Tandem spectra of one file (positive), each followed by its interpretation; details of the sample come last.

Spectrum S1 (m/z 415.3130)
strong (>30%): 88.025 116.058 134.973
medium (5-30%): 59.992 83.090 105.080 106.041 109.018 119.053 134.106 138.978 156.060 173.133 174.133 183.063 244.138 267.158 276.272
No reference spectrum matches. Formula: undetermined. Fragments with one fitting formula: 173.133 C13H17+, 106.041 C5H4N3+. Eluted at 6.4 min.

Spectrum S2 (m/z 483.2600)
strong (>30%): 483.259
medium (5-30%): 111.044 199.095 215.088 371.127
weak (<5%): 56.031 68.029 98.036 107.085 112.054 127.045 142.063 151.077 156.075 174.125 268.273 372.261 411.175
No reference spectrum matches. Formula: undetermined. Fragments with one fitting formula: 174.125 C7H16N3O2+, 151.077 C9H11O2+. Eluted at 6.4 min.

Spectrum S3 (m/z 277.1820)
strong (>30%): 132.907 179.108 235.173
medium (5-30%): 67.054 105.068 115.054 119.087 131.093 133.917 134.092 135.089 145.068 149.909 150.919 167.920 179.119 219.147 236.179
Best ion formula, uncertain: C17H25O3+. Much of the strong signal is not assigned to this ion. Eluted at 6.1 min.

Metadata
Sample origin: Bacillus velezensis
Mass spectrometer: Xevo G2 Q-Tof
Study design: Bacillus velezensis was grown alone and in co-culture with the pathogens Burkholderia glumae, Gaeumannomyces graminis and Rhizoctonia solani on LB or PDA. Extracts from monocultures, co-culture zones and interaction zones were compared with medium blanks to study metabolites produced during antagonism.
Preparation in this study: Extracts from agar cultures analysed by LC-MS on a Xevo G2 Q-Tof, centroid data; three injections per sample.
Treatment: monoculture (no co-culture partner)
Medium: PDA
Data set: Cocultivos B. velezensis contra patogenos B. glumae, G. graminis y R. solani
Keywords: coculture
Accession: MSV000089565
